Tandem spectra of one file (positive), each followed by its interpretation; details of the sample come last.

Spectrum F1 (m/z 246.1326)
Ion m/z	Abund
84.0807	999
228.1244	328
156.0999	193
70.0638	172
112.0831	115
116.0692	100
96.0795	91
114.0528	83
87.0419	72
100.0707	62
Mass differences fit H2O to 228.1244, C6H10O5 to 84.0807. Tentative formulas, best first: C11H20NO5+, score 0.81. The first would be C11H19NO5 as [M+H]+. Under C11H20NO5+: main product ions: 228.1244 C11H18NO4+, 156.0999 C8H14NO2+, 116.0692 C5H10NO2+, 114.0528 C5H8NO2+, 96.0795 C6H10N+, 87.0419 C4H7O2+, 84.0807 C5H10N+, 70.0638 C4H8N+. tR 5.0 min.

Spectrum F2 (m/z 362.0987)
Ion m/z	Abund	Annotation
298.0940	999	C13H16NO7+ (loss of C2H5Cl)
326.0805	816	C15H17ClNO5+ (loss of 2 H2O)
154.0416	804	C8H9ClN+
196.0531	316	C10H11ClNO+ (loss of C5H10O6)
212.0524	308	C9H10NO5+ (loss of C6H11ClO2)
200.0472	280	C9H11ClNO2+ (loss of C6H10O5)
120.0847	232
242.0625	220	C10H12NO6+ (loss of C5H9ClO)
132.0793	178	C9H10N+
128.0720	160
184.0439	153	C4H10NO7+ (loss of C11H11Cl)
69.0328	117	C4H5O+
280.0796	94	C13H14NO6+ (loss of C2H7ClO)
250.0632	89	C13H13ClNO2+ (loss of C2H8O5)
182.1012	76	C6H16NO5+ (loss of C9H5ClO2)
166.0367	73
161.0671	72
344.0948	52
Likely formula C15H20ClNO7 ([M+H]+, ion C15H21ClNO7+). A better scan would help confirm this. tR 5.0 min.

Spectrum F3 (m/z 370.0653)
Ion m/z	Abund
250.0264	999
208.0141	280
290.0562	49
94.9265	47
Mass differences fit C6H10O5 to 208.0141. Tentative formulas, best first: C17H12N3O7+, score 0.16. tR 5.0 min.

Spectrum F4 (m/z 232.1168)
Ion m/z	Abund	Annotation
70.0636	999	C4H8N+ (loss of C6H10O5)
201.1148	124
142.0880	111
159.0899	110
85.0305	80
214.1104	51
97.0275	46	C5H5O2+ (loss of C5H13NO3)
96.0805	46	C6H10N+ (loss of C4H8O5)
71.0470	44	C4H7O+ (loss of C6H11NO4)
Likely formula C10H17NO5 ([M+H]+, ion C10H18NO5+). tR 5.0 min.

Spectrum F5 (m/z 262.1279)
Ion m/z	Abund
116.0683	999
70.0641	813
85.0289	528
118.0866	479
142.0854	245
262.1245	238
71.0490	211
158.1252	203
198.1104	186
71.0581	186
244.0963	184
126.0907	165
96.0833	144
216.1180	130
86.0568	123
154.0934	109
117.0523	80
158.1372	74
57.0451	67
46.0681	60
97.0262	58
Mass differences fit CH2O2 + H2O to 198.1104. Tentative formulas, best first: C11H20NO6+, score 0.55; C12H16N5O2+, score 0.45. The first would be C11H19NO6 as [M+H]+. Under C11H20NO6+: peaks explained: 198.1104 C10H16NO3+, 142.0854 C7H12NO2+, 126.0907 C7H12NO+, 118.0866 C5H12NO2+, 117.0523 C5H9O3+, 116.0683 C5H10NO2+, 97.0262 C5H5O2+, 85.0289 C4H5O2+, 71.0490 C4H7O+, 70.0641 C4H8N+. tR 5.1 min.

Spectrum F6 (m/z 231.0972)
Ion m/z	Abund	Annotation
116.0701	999	C5H10NO2+ (loss of C4H5NO3)
70.0644	918	C4H8N+ (loss of C5H7NO5)
84.0438	421	C4H6NO+ (loss of C5H9NO4)
150.0523	298
168.0641	245	C8H10NO3+ (loss of CH5NO2)
94.0654	196	C6H8N+ (loss of C3H7NO5)
130.0510	185	C5H8NO3+ (loss of C4H7NO2)
85.0252	149
185.0975	147
122.0655	134
72.0393	103
88.0736	101	C4H10NO+ (loss of C5H5NO4)
57.0318	82	C3H5O+ (loss of C6H10N2O4)
84.0784	50
Tentative composition C9H15N2O5+. tR 5.0 min.

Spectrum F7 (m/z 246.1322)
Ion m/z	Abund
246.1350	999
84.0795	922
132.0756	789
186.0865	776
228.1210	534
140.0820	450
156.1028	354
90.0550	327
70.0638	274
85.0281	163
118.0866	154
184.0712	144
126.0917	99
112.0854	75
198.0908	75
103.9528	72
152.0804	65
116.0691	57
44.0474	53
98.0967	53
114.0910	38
Mass differences fit H2O to 228.1210, C6H10O5 to 84.0795. Fragments with one fitting formula: 156.1028 C8H14NO2+, 118.0866 C5H12NO2+, 116.0691 C5H10NO2+, 98.0967 C6H12N+, 90.0550 C3H8NO2+, 84.0795 C5H10N+, 70.0638 C4H8N+. Often a marker: 84.0795 (lysine or pipecolate immonium), 70.0638 (proline immonium); isomers are possible. tR 5.0 min.

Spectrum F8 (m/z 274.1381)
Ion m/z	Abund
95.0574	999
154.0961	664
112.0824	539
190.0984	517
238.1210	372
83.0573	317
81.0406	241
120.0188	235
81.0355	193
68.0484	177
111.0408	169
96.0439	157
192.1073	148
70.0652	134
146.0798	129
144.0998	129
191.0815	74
Likely formula C11H19N3O5 ([M+H]+, ion C11H20N3O5+). tR 4.9 min.

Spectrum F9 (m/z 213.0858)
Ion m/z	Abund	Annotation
110.0695	999
168.0652	472	C8H10NO3+ (loss of CH3NO)
122.0582	458	C7H8NO+ (loss of C2H5NO3)
94.0668	292
84.0441	276	C4H6NO+ (loss of C5H7NO3)
83.0603	149	C4H7N2+ (loss of C5H6O4)
140.0679	149
156.0765	125
93.0452	121	C5H5N2+ (loss of C4H8O4)
Tentative composition C9H13N2O4+. This ion alone may not settle the call. tR 5.0 min.

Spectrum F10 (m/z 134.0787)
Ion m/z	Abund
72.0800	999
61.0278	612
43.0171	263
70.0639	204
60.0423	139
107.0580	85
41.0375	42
Mass differences fit CH2O2 + H2O to 70.0639, C3H9NO2 to 43.0171. Fragments with one fitting formula: 72.0800 C4H10N+, 70.0639 C4H8N+, 61.0278 C2H5O2+, 60.0423 C2H6NO+, 43.0171 C2H3O+. Often a marker: 70.0639 (proline immonium); isomers are possible. tR 5.1 min.

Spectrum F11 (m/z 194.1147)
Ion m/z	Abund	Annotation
122.0955	999	C8H12N+ (loss of C3H4O2)
194.1161	922	C11H16NO2+ precursor
135.1007	256
75.0236	248
84.0445	121	C4H6NO+ (loss of C7H10O)
Likely formula C11H15NO2 ([M+H]+, ion C11H16NO2+). tR 4.9 min.

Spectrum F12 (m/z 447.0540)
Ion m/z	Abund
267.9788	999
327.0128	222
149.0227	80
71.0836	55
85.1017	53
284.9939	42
Fragments with one fitting formula: 85.1017 C6H13+, 71.0836 C5H11+. Tentative formulas, best first: C17H21O10P2+, score 0.10. tR 5.0 min.

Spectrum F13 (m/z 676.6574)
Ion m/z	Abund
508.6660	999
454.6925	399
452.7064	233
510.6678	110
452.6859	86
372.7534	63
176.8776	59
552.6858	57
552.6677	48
Reads as inorganic or metal-containing ion. tR 4.9 min.

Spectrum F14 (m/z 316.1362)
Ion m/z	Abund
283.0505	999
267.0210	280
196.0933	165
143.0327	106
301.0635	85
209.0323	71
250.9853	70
Tentative composition C12H23NNaO7+. This ion alone may not settle the call. Much of the strong signal is not assigned to this ion. tR 5.0 min.

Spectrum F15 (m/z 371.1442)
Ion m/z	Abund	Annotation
136.0760	999	C8H10NO+
192.0643	973	C10H10NO3+ (loss of C6H13NO5)
209.0925	595	C10H13N2O3+ (loss of C6H10O5)
94.0623	548
218.0716	531
111.0421	361	C6H7O2+
101.0567	293
146.0600	248	C9H8NO+
85.0273	221	C4H5O2+
129.0549	195	C6H9O3+
120.0465	188
116.0350	185	C4H6NO3+
71.0853	173	C5H11+
146.0862	166
73.0444	132
187.0888	94
163.0864	87	C9H11N2O+
136.0344	80
118.0642	74	C8H8N+
190.0527	71
74.0231	59	C2H4NO2+
152.0302	42
Likely formula C16H22N2O8 ([M+H]+, ion C16H23N2O8+). A better scan would help confirm this. tR 5.0 min.
Possible structures for C16H22N2O8 [M+H]+ (probability): NC(CC(=O)c1ccccc1NC1OC(CO)C(O)C(O)C1O)C(=O)O: 0.17; Nc1ccccc1C(=O)CC(NC1OC(CO)C(O)C(O)C1O)C(=O)O (in silico): 0.08; Nc1ccccc1C(=O)CC(NCC(=O)C(O)C(O)C(O)CO)C(=O)O (in silico): 0.03; not listed: 0.72

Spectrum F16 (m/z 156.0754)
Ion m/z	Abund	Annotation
110.0678	999
82.0655	479	C5H8N+ (loss of CH2N2O2)
93.0432	408	C5H5N2+ (loss of CH5NO2)
83.0604	386	C4H7N2+ (loss of C2H3NO2)
84.0810	194	C5H10N+ (loss of CN2O2)
70.0303	177	C3H4NO+ (loss of C3H6N2O)
68.0494	175	C4H6N+ (loss of C2H4N2O2)
83.0734	96
81.0676	95
The ion is C6H10N3O2+. Class: Carboxylic acids and derivatives. Possibly formed in the source. tR 5.0 min.

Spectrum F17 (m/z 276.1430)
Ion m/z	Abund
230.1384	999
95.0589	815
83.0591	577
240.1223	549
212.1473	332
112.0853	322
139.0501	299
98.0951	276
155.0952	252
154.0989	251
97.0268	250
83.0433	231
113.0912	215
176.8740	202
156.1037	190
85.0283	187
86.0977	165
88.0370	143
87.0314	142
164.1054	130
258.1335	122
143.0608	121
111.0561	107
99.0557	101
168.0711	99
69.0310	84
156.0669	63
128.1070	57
The ion is C12H22NO6+. This ion alone may not settle the call. tR 5.0 min.

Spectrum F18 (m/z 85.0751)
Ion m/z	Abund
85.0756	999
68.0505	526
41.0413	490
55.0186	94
Tentative composition C4H9N2+. Possibly formed in the source. tR 5.0 min.

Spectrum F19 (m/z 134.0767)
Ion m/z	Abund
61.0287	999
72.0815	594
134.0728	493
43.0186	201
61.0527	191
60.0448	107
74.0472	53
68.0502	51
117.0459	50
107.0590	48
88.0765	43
Fragments with one fitting formula: 72.0815 C4H10N+. tR 5.0 min.

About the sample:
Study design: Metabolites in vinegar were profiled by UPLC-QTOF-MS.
Preparation in this study: UPLC-QTOF-MS of vinegar, positive mode.
Method: positive mode UPLC-QTOF
Run type: pooled QC
Project: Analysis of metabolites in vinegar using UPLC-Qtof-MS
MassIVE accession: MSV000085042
